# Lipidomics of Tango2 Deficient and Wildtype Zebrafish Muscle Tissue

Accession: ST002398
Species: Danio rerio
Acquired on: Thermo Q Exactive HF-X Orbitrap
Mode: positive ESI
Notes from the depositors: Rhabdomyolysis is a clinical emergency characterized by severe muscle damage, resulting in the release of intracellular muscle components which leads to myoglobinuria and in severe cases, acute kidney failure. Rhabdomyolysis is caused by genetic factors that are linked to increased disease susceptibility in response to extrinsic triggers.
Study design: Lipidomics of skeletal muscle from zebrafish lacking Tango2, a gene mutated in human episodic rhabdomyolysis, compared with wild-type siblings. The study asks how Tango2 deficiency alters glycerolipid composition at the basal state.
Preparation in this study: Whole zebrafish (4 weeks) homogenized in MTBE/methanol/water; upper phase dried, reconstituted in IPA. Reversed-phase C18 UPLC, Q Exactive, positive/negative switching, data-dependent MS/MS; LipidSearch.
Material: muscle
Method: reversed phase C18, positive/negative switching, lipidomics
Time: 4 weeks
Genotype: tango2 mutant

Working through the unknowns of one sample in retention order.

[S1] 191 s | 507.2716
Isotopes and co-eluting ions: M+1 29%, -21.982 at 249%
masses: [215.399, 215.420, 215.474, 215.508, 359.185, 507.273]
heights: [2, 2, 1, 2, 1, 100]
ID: Composition C29H40NaO6+; not identified further. This ion alone may not settle the call.

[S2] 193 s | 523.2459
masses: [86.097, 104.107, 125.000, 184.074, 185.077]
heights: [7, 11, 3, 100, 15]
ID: By mass alone: 104.107 C5H14NO+, 86.097 C5H12N+. No formula scored well. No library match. The spectrum may be mixed.

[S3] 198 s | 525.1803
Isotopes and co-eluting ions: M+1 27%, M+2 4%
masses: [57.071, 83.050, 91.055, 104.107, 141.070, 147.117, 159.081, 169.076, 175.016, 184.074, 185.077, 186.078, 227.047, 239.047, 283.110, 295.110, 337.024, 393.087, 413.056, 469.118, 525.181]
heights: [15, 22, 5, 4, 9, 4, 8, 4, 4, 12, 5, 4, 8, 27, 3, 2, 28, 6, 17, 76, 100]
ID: C25H35O8P2+; most likely C25H34O8P2 as [M+H]+. No structure assigned. A better scan would help confirm this.
Annotated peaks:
525.181 C25H35O8P2+ precursor
469.118 C21H27O8P2+ loss of C4H8
413.056 C17H19O8P2+
393.087 C15H23O8P2+
337.024 C11H15O8P2+
283.110 C14H20O4P+
239.047 C11H12O4P+
227.047 C10H12O4P+
184.074 C9H12O4+•
175.016 C6H8O4P+
159.081 C11H11O+
147.117 C11H15+
141.070 C11H9+
91.055 C7H7+
83.050 C5H7O+
57.071 C4H9+
Chance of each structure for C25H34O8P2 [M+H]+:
CC(C)(C)c1ccc(OP2(=O)OCC3(CO2)COP(=O)(Oc2ccc(C(C)(C)C)cc2)OC3)cc1 (in silico) 7%
CC(C)(C)c1ccccc1OP1(=O)OCC2(CO1)COP(=O)(Oc1ccccc1C(C)(C)C)OC2 (in silico) 3%
something else 90%

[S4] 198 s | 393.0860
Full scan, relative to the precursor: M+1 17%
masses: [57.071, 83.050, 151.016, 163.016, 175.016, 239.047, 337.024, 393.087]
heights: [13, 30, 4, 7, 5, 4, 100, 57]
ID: Precursor loses C4H8 to 337.024. By mass alone: 83.050 C5H7O+, 57.071 C4H9+. No formula scored well. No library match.

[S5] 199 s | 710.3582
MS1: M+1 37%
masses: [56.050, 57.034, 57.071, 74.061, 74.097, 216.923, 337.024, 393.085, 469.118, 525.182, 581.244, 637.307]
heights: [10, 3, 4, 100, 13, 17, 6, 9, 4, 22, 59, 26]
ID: By mass alone: 74.097 C4H12N+, 74.061 C3H8NO+, 56.050 C3H6N+. No formula scored well. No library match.

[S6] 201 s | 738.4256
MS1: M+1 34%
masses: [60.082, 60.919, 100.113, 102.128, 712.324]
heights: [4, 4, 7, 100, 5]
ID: By mass alone: 102.128 C6H16N+, 100.113 C6H14N+. Ranked ion formulas (unconfirmed): C35H64NO15+ (score 0.14, explains 60%). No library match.

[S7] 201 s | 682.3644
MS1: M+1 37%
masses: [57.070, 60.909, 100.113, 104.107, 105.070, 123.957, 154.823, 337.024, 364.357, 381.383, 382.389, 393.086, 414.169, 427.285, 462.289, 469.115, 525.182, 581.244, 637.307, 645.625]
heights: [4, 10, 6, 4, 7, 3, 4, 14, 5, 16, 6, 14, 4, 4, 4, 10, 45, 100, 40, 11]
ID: Precursor loses C2H7N to 637.307. By mass alone: 105.070 C8H9+, 100.113 C6H14N+. No formula scored well. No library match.

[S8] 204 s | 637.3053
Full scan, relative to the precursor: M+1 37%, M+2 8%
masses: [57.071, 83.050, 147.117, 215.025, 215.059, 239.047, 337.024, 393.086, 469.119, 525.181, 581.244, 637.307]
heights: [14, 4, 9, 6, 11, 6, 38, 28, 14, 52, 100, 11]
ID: Ion formula probably C33H51O8P2+. Class: Organic phosphoric acids and derivatives.
Annotated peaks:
637.307 C33H51O8P2+ precursor
581.244 C29H43O8P2+ loss of C4H8
525.181 C25H35O8P2+
469.119 C21H27O8P2+
393.086 C15H23O8P2+
337.024 C11H15O8P2+
239.047 C11H12O4P+
215.025 C5H13O5P2+
147.117 C11H15+
83.050 C5H7O+
57.071 C4H9+
